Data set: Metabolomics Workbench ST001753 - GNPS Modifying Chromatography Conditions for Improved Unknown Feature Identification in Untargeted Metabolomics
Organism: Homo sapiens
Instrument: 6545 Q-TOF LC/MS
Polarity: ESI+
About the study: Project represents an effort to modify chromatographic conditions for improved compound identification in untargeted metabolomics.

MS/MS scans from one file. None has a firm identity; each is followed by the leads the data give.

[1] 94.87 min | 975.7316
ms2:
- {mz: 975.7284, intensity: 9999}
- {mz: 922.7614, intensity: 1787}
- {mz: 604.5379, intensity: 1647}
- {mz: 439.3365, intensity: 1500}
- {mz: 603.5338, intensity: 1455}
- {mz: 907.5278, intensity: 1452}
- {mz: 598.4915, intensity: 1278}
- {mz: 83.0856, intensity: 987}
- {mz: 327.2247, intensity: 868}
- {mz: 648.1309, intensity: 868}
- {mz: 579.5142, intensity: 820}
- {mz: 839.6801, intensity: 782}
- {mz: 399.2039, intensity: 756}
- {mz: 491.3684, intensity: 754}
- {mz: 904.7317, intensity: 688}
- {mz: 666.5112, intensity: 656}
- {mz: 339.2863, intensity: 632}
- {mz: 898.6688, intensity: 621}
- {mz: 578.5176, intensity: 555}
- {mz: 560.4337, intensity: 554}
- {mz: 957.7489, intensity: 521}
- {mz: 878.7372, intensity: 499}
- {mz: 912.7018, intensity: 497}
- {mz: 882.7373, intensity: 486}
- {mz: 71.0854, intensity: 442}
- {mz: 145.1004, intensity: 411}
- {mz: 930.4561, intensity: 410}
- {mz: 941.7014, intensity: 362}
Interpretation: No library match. No confident formula. Low-mass fragments fit 145.1004 C11H13+, 83.0856 C6H11+, 71.0854 C5H11+.

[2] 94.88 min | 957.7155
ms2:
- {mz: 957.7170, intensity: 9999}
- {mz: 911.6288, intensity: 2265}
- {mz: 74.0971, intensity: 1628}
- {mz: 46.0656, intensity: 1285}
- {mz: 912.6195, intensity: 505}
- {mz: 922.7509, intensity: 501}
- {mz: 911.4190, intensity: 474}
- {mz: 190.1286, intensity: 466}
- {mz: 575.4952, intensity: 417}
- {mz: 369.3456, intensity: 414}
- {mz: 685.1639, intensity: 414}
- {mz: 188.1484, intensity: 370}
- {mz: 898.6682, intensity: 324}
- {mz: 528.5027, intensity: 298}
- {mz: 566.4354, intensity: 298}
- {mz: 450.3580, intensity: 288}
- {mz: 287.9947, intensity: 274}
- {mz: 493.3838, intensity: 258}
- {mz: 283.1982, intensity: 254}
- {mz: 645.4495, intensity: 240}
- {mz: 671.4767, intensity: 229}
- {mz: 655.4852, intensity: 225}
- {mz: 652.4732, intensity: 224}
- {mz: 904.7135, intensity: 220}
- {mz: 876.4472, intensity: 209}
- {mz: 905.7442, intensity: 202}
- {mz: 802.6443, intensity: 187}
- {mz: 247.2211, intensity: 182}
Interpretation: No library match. No confident formula. Low-mass fragments fit 74.0971 C4H12N+, 46.0656 C2H8N+.

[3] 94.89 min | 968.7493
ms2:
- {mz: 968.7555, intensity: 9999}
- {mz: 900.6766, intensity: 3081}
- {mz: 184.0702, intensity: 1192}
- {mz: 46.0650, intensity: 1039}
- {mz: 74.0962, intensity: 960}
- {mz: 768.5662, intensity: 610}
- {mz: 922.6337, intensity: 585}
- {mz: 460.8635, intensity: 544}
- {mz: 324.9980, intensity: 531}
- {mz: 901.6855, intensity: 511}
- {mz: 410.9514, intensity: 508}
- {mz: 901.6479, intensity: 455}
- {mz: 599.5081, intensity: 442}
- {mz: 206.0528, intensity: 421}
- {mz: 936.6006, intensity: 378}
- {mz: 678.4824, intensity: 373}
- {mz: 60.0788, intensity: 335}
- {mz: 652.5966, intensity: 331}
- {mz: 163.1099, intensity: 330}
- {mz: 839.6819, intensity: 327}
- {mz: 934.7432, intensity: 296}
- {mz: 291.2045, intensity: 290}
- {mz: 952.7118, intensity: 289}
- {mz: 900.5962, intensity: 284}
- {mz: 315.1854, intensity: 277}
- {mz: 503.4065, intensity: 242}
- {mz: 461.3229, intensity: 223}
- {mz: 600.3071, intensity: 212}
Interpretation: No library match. No confident formula. Low-mass fragments fit 74.0962 C4H12N+, 46.0650 C2H8N+.

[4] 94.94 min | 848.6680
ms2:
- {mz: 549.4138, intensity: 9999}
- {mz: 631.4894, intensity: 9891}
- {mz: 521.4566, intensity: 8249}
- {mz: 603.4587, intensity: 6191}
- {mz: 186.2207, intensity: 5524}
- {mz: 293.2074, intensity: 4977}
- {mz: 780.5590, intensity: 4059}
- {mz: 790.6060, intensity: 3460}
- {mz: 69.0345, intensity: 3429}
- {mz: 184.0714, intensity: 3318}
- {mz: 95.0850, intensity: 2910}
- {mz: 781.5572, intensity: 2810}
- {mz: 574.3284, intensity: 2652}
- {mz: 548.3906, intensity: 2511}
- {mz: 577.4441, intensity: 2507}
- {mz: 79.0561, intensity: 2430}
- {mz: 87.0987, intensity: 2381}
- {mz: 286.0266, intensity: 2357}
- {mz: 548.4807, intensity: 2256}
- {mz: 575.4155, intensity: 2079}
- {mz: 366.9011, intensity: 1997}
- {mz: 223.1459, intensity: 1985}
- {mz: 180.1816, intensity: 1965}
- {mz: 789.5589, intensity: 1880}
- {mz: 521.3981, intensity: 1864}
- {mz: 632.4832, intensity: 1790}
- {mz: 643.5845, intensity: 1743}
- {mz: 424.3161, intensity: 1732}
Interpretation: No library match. No confident formula. Low-mass fragments fit 95.0850 C7H11+, 69.0345 C4H5O+.

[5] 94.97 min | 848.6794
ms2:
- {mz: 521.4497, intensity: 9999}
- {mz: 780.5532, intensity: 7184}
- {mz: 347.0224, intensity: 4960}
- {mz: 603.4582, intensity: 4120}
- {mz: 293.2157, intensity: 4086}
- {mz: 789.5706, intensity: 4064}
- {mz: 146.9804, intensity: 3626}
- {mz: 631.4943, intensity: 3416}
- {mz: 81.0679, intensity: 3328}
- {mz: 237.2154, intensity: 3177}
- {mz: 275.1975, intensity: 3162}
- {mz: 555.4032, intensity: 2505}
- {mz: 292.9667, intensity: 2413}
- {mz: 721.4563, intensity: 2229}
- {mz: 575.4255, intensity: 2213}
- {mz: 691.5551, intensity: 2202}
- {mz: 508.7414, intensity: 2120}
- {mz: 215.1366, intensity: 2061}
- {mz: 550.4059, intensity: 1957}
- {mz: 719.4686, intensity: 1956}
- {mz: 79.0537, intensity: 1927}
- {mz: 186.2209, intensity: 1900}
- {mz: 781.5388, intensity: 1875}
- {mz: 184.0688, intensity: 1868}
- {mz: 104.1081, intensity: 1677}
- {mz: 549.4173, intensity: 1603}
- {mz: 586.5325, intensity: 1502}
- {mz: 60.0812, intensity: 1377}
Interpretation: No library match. No confident formula. Low-mass fragments fit 104.1081 C5H14NO+, 79.0537 C6H7+, 60.0812 C3H10N+. Commonly read as 104.1081 (choline), though other structures fit.

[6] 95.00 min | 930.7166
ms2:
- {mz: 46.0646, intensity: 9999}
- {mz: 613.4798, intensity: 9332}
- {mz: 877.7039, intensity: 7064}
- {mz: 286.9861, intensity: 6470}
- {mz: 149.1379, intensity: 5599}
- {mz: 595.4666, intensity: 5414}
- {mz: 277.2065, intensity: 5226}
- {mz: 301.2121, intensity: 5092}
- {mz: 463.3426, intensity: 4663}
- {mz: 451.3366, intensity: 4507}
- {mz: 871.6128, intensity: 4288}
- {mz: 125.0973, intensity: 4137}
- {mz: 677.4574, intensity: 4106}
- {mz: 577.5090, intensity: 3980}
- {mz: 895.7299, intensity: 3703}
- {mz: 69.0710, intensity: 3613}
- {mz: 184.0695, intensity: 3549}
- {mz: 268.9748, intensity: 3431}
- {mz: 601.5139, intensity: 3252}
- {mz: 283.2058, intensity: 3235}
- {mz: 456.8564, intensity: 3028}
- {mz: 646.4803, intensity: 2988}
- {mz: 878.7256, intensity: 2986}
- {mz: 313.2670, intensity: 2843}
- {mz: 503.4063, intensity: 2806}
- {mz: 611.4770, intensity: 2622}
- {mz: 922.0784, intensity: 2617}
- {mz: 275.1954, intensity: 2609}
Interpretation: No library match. No confident formula. Low-mass fragments fit 46.0646 C2H8N+.

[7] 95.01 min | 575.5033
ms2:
- {mz: 575.5010, intensity: 9999, annotation: "precursor"}
- {mz: 95.0854, intensity: 1186, annotation: "C7H11+"}
- {mz: 109.1009, intensity: 1163, annotation: "C8H13+"}
- {mz: 239.2364, intensity: 1129, annotation: "C16H31O+"}
- {mz: 71.0859, intensity: 961, annotation: "C5H11+"}
- {mz: 123.1187, intensity: 871}
- {mz: 263.2372, intensity: 804, annotation: "C18H31O+"}
- {mz: 97.1010, intensity: 740, annotation: "C7H13+"}
- {mz: 83.0851, intensity: 693, annotation: "C6H11+"}
- {mz: 119.0873, intensity: 527}
- {mz: 81.0689, intensity: 515, annotation: "C6H9+"}
- {mz: 85.1013, intensity: 483, annotation: "C6H13+"}
- {mz: 67.0540, intensity: 392, annotation: "C5H7+"}
- {mz: 98.1060, intensity: 392}
- {mz: 173.1349, intensity: 334}
- {mz: 121.1017, intensity: 321, annotation: "C9H13+"}
- {mz: 109.0627, intensity: 287}
- {mz: 57.0683, intensity: 272}
- {mz: 149.1288, intensity: 238}
- {mz: 135.0809, intensity: 236, annotation: "C9H11O+"}
- {mz: 83.0712, intensity: 227}
- {mz: 151.1478, intensity: 208, annotation: "C11H19+"}
- {mz: 163.1461, intensity: 193}
- {mz: 203.1803, intensity: 182, annotation: "C15H23+"}
- {mz: 209.1136, intensity: 172}
- {mz: 57.0340, intensity: 163, annotation: "C3H5O+"}
- {mz: 265.2493, intensity: 155}
- {mz: 319.2563, intensity: 154}
Interpretation: C37H67O4+; most likely C37H68O5 as [M+H-H2O]+. No structure assigned. (p = 0.78)

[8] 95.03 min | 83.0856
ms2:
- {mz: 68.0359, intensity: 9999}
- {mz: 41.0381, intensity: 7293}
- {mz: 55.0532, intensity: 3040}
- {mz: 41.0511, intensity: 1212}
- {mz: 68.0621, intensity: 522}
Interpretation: Tentative composition C6H11+.

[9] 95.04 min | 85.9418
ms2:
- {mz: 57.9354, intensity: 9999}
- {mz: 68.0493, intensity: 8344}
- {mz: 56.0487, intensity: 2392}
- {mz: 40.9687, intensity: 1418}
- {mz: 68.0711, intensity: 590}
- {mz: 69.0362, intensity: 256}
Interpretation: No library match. No confident formula.

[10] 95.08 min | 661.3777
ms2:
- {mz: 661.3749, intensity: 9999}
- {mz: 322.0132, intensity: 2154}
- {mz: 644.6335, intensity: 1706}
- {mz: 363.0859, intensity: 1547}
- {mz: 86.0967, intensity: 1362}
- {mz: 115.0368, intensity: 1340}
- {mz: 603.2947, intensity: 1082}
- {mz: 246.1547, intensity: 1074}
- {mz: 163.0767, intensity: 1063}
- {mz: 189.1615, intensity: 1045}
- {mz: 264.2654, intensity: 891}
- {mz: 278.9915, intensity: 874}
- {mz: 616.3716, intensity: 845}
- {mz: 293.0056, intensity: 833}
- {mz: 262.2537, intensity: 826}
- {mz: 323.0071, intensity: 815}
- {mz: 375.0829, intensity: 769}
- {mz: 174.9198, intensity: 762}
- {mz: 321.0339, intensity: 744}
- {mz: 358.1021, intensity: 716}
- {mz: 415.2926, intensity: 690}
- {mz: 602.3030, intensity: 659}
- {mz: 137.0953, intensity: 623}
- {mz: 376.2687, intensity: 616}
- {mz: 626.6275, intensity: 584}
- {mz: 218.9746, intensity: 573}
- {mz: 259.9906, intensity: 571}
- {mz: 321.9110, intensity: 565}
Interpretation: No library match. No confident formula. Mass differences fit C3H9N to 602.3030. Low-mass fragments fit 86.0967 C5H12N+. Commonly read as 86.0967 (leucine or isoleucine immonium), though other structures fit.

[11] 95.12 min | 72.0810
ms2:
- {mz: 72.0810, intensity: 9999, annotation: "precursor"}
- {mz: 56.0496, intensity: 3496, annotation: "C3H6N+"}
- {mz: 44.0501, intensity: 2585, annotation: "C2H6N+"}
- {mz: 42.0350, intensity: 1882}
- {mz: 42.3150, intensity: 1106}
- {mz: 57.0577, intensity: 994}
- {mz: 40.1779, intensity: 452}
- {mz: 44.0956, intensity: 402}
Interpretation: C4H10N+; most likely C4H9N as [M+H]+. No structure assigned. (p = 0.86)

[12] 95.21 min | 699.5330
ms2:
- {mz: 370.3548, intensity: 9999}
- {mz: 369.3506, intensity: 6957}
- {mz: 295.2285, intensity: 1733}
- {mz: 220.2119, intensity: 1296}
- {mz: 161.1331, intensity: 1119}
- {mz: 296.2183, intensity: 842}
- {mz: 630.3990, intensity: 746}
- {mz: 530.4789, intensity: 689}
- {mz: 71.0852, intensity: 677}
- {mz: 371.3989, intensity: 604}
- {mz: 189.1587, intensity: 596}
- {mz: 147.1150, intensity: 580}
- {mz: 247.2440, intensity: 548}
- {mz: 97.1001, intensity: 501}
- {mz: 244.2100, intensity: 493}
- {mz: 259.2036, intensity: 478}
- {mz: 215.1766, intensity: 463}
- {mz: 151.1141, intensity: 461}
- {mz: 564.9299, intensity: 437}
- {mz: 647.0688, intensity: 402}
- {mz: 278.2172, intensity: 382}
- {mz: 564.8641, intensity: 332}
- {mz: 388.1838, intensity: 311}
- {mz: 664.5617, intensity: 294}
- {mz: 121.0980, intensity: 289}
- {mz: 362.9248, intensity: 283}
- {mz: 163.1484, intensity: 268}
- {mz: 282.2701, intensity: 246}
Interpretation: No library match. No confident formula. Low-mass fragments fit 161.1331 C12H17+, 97.1001 C7H13+, 71.0852 C5H11+.

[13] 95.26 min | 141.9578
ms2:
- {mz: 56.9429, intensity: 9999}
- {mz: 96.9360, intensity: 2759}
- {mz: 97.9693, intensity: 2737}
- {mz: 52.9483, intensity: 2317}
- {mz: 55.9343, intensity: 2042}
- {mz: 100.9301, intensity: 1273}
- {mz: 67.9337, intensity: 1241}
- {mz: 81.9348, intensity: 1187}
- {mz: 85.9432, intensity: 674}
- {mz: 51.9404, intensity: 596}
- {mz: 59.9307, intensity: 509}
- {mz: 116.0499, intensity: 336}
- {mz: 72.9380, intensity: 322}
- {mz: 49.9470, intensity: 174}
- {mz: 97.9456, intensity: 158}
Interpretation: Reads as inorganic or metal-containing ion. (p = 0.80)

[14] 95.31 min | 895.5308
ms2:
- {mz: 895.5309, intensity: 9999, annotation: "precursor"}
- {mz: 283.0190, intensity: 4104}
- {mz: 69.0704, intensity: 973, annotation: "C5H9+"}
- {mz: 851.6774, intensity: 689}
- {mz: 503.3720, intensity: 683}
- {mz: 83.0858, intensity: 673, annotation: "C6H11+"}
- {mz: 863.5248, intensity: 610}
- {mz: 184.0722, intensity: 607, annotation: "C9H12O4+•"}
- {mz: 203.1729, intensity: 532}
- {mz: 577.5082, intensity: 511}
- {mz: 182.0784, intensity: 487}
- {mz: 622.9840, intensity: 487}
- {mz: 99.1188, intensity: 470}
- {mz: 263.2327, intensity: 449, annotation: "C16H32NaO+"}
- {mz: 635.4988, intensity: 417}
- {mz: 149.0946, intensity: 389, annotation: "C8H14NaO+"}
- {mz: 313.2693, intensity: 374}
- {mz: 636.4963, intensity: 327}
- {mz: 877.7248, intensity: 325}
- {mz: 696.9988, intensity: 316}
- {mz: 382.2766, intensity: 291}
- {mz: 684.6329, intensity: 291}
- {mz: 222.0824, intensity: 279}
- {mz: 573.4415, intensity: 268}
- {mz: 184.8366, intensity: 253}
- {mz: 708.9826, intensity: 242}
- {mz: 890.3919, intensity: 232}
- {mz: 327.2849, intensity: 213}
Interpretation: Probably PI 37:4, C46H81O13P, as [M+Na]+. (p = 0.74)

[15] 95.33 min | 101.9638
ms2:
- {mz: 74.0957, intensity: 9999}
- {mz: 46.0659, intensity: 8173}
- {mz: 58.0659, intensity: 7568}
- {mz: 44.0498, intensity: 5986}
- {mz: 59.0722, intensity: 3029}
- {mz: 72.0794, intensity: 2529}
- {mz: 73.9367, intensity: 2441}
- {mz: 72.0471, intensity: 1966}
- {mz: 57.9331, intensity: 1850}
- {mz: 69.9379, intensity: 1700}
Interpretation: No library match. No confident formula. Mass differences fit CH4O to 69.9379.
